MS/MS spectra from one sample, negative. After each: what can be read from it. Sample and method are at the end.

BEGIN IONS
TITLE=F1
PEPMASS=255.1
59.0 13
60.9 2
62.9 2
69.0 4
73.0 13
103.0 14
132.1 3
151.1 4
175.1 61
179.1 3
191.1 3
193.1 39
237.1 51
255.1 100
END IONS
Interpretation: Ion formula C13H19O5-; adduct and structure open.

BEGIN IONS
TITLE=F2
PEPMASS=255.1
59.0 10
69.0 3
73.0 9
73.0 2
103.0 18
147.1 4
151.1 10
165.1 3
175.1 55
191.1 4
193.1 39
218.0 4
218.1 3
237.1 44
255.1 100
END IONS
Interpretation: Ion formula C13H19O5-; adduct and structure open.

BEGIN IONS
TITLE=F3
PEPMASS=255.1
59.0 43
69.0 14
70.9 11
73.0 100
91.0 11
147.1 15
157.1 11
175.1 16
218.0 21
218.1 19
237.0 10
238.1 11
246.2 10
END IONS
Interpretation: Ion formula C13H19O5-; adduct and structure open.

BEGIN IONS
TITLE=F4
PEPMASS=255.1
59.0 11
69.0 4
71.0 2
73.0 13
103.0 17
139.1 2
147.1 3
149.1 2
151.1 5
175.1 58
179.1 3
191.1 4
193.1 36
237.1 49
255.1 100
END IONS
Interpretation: Ion formula C13H19O5-; adduct and structure open.

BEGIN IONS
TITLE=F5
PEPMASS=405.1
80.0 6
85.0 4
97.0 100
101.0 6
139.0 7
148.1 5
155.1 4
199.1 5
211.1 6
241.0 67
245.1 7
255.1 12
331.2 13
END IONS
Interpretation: Likely formula C16H22O10S ([M-H]-, ion C16H21O10S-).

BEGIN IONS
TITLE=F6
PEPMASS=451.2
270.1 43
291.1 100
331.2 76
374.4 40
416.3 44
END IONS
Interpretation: Best ion formula, uncertain: C22H27O10-.

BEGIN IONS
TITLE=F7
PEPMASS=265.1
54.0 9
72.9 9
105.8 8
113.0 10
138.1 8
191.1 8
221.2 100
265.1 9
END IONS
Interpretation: Best ion formula, uncertain: C15H21O4-.

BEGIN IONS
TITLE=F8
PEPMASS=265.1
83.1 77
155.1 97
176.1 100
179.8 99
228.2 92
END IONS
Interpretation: Best ion formula, uncertain: C15H21O4-. A better scan would help confirm this.

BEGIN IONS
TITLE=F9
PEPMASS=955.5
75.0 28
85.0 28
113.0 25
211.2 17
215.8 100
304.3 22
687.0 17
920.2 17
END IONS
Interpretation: Best ion formula, uncertain: C47H71O20-.

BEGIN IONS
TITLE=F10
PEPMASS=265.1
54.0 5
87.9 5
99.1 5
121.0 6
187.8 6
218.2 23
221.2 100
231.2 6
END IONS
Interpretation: Best ion formula, uncertain: C15H21O4-.

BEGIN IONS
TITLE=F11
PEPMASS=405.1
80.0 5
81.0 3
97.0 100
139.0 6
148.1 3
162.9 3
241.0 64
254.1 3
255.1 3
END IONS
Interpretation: Likely formula C16H22O10S ([M-H]-, ion C16H21O10S-).

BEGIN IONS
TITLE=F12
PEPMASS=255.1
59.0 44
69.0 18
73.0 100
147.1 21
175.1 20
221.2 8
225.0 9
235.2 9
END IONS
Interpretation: Ion formula C13H19O5-; adduct and structure open.

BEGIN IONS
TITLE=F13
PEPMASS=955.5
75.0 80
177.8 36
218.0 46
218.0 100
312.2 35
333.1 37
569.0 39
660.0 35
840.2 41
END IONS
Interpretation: Best ion formula, uncertain: C47H71O20-. A better scan would help confirm this.

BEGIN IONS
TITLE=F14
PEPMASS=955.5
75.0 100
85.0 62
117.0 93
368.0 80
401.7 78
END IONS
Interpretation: Likely formula C47H72O20 ([M-H]-, ion C47H71O20-).

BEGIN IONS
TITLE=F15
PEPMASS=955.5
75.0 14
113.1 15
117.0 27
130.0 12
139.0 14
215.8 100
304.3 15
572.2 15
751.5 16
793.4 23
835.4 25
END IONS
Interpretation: Best ion formula, uncertain: C47H71O20-.

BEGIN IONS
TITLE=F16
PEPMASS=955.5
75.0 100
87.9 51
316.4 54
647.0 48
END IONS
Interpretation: Best ion formula, uncertain: C47H71O20-. A better scan would help confirm this.

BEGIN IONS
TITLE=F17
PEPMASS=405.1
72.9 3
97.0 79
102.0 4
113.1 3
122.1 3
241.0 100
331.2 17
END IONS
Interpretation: Likely formula C16H22O10S ([M-H]-, ion C16H21O10S-). A better scan would help confirm this.

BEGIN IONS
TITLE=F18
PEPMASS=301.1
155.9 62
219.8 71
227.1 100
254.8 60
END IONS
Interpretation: Ion formula C14H21O7-; adduct and structure open. A better scan would help confirm this.

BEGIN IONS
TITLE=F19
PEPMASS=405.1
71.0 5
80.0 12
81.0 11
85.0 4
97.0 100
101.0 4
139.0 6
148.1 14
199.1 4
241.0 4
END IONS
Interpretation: Likely formula C16H22O10S ([M-H]-, ion C16H21O10S-).
